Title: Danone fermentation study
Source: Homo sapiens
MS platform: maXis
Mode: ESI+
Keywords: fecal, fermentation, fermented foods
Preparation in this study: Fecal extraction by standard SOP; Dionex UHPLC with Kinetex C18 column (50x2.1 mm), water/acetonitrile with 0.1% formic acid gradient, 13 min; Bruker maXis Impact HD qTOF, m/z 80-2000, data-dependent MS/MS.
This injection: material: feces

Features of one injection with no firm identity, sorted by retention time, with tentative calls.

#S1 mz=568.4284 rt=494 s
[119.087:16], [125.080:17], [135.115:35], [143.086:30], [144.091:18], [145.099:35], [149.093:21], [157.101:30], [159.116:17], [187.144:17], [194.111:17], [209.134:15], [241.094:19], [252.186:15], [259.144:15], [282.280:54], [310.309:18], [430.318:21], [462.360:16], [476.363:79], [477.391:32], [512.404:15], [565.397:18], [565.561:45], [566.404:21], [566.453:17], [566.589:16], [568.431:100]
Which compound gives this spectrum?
Small ions: 159.116 C12H15+, 157.101 C12H13+.

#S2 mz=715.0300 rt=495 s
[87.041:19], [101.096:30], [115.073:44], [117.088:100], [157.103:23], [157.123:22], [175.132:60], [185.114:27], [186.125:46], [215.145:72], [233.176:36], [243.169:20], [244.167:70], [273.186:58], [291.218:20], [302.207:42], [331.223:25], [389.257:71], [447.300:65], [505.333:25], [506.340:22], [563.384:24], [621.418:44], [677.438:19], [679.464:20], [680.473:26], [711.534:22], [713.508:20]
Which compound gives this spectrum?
Small ions: 157.123 C9H17O2+, 101.096 C6H13O+.

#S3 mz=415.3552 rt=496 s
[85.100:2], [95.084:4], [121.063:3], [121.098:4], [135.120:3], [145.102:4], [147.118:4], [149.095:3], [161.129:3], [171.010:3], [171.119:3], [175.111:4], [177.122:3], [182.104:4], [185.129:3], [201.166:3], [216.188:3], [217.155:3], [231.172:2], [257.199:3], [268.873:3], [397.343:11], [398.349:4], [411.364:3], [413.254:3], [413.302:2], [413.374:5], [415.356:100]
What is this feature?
Ion formula probably C28H47O2+. A better scan would help confirm this.

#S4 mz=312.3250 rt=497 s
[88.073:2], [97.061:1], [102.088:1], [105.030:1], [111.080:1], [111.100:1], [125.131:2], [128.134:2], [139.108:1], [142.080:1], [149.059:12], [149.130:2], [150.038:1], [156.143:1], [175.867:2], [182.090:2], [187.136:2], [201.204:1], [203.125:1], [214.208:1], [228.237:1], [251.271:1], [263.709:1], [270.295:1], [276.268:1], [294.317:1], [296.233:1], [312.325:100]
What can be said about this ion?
Ion formula probably C20H42NO+. A better scan would help confirm this.

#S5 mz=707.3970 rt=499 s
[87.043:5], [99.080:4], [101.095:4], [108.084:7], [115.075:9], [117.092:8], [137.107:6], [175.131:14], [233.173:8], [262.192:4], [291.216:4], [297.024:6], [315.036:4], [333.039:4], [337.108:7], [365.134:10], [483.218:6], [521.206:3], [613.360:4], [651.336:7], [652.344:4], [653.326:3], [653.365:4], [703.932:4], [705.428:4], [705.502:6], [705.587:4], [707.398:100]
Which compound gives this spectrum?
Neutral losses: 3 H2O to 653.365, C4H8 to 651.336. Small ions: 137.107 C8H13N2+, 99.080 C6H11O+, 87.043 C4H7O2+.

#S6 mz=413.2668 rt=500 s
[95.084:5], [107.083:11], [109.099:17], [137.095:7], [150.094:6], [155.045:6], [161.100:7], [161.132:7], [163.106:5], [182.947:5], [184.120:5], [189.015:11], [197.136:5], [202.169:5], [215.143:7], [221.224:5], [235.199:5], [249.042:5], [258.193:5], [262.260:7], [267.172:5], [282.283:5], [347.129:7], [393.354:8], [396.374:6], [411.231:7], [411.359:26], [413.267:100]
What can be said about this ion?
Ion formula probably C24H38NaO4+.

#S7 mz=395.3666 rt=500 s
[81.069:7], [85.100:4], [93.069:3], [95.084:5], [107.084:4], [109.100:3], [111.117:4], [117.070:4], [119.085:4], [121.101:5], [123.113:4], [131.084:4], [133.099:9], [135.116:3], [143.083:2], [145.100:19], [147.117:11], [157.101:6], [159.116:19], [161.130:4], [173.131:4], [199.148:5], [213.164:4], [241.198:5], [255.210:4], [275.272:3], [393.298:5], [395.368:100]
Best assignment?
Ion formula probably C29H47+. Class: Steroids and steroid derivatives. (p = 0.88).
Chance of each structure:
  Ikshusterol, CCC(CCC(C)C1CCC2C3C(O)C=C4CC(O)CCC4(C)C3CCC12C)C(C)C as [M+H-2H2O]+ 19%
  Stigmast-4-ene-3,6-diol, CCC(CCC(C)C1CCC2C3CC(O)C4=CC(O)CCC4(C)C3CCC12C)C(C)C as [M+H-2H2O]+ 4%
  CCC(CCC(C)C1CCC2C3C=CC4=CC=CCC4(C)C3CCC12C)C(C)C as [M+H]+ 4%
  not listed 73%

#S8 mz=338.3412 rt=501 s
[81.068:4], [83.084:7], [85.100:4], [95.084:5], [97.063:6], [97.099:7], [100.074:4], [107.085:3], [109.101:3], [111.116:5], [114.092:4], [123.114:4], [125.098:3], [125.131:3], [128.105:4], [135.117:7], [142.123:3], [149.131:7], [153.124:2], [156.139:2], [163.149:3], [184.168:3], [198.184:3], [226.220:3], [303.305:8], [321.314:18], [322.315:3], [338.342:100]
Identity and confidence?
Ion formula C22H44NO+; adduct and structure open. A better scan would help confirm this.

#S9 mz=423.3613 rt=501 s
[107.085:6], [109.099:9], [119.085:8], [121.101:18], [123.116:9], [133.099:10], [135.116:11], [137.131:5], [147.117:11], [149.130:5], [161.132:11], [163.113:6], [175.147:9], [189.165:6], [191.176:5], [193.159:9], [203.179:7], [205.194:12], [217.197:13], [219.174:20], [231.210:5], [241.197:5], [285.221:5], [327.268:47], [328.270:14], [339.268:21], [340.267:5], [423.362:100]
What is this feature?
Ion C30H47O+, likely [M+H]+ of C30H46O; structure open. (p = 0.83)

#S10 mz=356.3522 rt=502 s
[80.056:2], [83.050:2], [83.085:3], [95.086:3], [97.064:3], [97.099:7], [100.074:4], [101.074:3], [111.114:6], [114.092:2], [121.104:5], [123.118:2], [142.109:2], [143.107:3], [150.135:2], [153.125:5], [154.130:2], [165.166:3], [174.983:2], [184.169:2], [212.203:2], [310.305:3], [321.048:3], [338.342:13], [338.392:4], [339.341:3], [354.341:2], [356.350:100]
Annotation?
Ion formula C22H46NO2+; adduct and structure open.

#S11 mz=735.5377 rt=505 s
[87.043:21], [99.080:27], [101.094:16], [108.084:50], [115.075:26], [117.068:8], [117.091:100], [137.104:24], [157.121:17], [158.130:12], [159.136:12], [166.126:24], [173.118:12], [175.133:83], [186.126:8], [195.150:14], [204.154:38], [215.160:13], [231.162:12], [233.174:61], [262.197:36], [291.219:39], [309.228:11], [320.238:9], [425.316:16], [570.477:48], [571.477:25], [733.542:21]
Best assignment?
Small ions: 173.118 C9H17O3+.

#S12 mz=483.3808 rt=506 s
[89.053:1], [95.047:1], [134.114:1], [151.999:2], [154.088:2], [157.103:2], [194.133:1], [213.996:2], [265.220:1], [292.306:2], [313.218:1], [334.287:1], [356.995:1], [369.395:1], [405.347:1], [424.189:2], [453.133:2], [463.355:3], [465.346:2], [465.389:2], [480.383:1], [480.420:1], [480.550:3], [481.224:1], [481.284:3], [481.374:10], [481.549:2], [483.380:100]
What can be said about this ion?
Ion formula C30H52NaO3+; adduct and structure open. This ion alone may not settle the call.

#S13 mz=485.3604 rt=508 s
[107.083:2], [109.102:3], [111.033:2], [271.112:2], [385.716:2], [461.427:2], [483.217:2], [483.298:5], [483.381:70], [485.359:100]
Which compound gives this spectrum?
Ion formula probably C29H50NaO4+. This ion alone may not settle the call.

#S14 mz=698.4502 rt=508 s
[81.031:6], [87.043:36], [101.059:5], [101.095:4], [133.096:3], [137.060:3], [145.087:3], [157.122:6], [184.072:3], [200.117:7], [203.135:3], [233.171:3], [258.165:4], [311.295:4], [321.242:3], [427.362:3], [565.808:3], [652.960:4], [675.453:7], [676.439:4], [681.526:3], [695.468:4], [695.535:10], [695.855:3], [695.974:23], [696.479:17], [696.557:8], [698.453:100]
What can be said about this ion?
Small ions: 157.122 C9H17O2+, 133.096 C5H13N2O2+, 87.043 C4H7O2+.

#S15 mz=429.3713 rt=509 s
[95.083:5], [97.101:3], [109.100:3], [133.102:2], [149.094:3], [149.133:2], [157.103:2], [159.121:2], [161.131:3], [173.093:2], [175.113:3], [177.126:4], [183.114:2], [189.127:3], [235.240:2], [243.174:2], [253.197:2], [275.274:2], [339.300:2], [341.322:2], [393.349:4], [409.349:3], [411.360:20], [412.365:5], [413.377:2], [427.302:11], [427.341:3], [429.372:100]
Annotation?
Ion formula probably C29H49O2+.

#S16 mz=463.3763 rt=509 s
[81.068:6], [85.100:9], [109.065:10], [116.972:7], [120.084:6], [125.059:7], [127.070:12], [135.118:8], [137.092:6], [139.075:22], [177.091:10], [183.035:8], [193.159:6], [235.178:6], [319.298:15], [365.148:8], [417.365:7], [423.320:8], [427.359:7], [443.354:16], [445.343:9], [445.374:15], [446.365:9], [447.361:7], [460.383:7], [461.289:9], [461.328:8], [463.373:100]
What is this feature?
Small ions: 109.065 C7H9O+, 85.100 C6H13+.

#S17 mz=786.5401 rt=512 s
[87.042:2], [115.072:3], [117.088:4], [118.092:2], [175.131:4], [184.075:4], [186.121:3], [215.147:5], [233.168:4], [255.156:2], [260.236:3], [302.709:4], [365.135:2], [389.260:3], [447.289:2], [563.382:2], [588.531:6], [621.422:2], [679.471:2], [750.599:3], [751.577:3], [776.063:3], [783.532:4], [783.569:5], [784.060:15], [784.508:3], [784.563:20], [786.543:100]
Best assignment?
Ion formula probably C46H77NO7P+. A better scan would help confirm this.

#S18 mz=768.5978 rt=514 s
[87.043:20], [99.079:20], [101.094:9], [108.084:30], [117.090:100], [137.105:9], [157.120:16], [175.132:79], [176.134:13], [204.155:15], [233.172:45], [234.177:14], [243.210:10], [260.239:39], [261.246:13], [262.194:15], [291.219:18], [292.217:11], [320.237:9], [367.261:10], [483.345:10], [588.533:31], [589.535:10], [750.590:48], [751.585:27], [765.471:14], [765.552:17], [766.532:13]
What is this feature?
Ion formula probably C44H82NO9+. A better scan would help confirm this.

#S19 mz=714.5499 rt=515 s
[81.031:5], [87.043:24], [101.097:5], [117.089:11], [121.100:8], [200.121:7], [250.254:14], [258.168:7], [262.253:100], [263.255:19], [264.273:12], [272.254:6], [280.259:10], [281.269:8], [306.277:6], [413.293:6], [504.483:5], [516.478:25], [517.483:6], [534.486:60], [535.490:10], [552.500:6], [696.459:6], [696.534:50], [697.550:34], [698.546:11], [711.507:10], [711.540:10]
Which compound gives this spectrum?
Tentatively the lipid HexCer 34:2;O3 (C40H75NO9, [M+H]+). A better scan would help confirm this. (p = 0.69)
